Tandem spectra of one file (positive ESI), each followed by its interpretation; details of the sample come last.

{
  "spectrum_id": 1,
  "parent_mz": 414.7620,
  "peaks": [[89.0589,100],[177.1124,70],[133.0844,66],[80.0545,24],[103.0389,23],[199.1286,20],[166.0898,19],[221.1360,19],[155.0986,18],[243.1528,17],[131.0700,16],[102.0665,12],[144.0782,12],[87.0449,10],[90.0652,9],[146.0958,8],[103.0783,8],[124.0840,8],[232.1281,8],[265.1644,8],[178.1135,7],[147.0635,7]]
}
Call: Fragments with one fitting formula: 131.0700 C6H11O3+, 103.0389 C4H7O3+, 102.0665 C3H8N3O+. RT = 3.2 min

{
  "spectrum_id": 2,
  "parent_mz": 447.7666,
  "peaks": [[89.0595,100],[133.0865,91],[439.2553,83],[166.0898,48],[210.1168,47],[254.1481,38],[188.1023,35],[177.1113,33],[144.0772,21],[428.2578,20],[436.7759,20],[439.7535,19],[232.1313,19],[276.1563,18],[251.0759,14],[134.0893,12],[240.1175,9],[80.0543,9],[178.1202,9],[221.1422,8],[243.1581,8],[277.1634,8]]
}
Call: Fragments with one fitting formula: 89.0595 C4H9O2+. RT = 3.3 min

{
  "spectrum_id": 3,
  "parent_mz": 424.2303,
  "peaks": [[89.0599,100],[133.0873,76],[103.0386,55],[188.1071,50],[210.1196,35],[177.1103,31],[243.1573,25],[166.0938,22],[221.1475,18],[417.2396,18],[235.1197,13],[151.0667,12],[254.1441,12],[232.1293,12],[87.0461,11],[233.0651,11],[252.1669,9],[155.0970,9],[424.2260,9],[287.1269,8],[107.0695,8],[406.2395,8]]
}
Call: Likely magnesium adduct ion: MgC16H37N4O5Cl+. (p = 0.66). RT = 3.2 min

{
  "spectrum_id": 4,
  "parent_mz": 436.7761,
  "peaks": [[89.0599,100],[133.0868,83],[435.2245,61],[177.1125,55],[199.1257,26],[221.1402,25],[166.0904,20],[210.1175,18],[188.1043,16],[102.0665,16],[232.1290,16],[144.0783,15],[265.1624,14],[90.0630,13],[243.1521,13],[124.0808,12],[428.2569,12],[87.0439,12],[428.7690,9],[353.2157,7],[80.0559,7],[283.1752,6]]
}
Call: Fragments with one fitting formula: 102.0665 C3H8N3O+, 89.0599 C4H9O2+, 87.0439 C4H7O2+. RT = 3.2 min

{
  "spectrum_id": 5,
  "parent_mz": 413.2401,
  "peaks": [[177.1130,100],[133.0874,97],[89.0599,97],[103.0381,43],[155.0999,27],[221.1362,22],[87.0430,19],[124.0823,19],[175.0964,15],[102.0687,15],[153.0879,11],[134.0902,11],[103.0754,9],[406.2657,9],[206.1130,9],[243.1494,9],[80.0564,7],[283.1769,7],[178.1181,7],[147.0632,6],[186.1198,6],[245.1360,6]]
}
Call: Likely magnesium adduct ion: MgC15H39N3O6S+. (p = 0.61). RT = 3.2 min

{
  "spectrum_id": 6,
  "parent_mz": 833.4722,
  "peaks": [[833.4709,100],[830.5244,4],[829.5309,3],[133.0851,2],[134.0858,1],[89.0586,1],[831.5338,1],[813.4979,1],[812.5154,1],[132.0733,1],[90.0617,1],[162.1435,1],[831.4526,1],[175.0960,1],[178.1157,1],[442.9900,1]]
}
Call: Best ion formula, uncertain: C36H74NaO19+. Another ion of the same compound would help confirm this. RT = 3.2 min

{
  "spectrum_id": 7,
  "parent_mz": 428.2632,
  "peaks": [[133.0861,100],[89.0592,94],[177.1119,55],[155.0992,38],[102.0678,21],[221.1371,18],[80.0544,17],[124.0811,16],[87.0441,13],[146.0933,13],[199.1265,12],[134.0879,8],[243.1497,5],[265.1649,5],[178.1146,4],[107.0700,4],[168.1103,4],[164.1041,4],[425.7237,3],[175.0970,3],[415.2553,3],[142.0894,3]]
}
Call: Best ion formula, uncertain: C22H38NO7+. The call may need more than this one scan. (p = 0.58). RT = 3.2 min.
Peaks: m/z 265.1649 C12H25O6+ | m/z 177.1119 C8H17O4+ | m/z 107.0700 C4H11O3+ | m/z 89.0592 C4H9O2+ | m/z 87.0441 C4H7O2+

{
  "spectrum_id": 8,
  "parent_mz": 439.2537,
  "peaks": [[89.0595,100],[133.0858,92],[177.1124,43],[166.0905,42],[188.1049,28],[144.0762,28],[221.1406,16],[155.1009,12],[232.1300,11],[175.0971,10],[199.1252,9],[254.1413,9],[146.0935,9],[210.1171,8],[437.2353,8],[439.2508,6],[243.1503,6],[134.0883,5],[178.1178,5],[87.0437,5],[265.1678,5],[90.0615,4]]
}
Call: Best ion formula, uncertain: C20H39O10+. Another ion of the same compound would help confirm this. (p = 0.72). RT = 3.2 min.
Peaks: m/z 439.2508 C20H39O10+ precursor | m/z 177.1124 C8H17O4+ | m/z 175.0971 C8H15O4+ | m/z 89.0595 C4H9O2+ | m/z 87.0437 C4H7O2+

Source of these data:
Source: Homo sapiens
Instrument: maXis
Study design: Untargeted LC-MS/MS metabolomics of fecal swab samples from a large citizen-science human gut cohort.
Clinical group: unhealthy (not otherwise specified)
Extract: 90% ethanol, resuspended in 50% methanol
Material: feces
Project: AmericanGut3K dataset
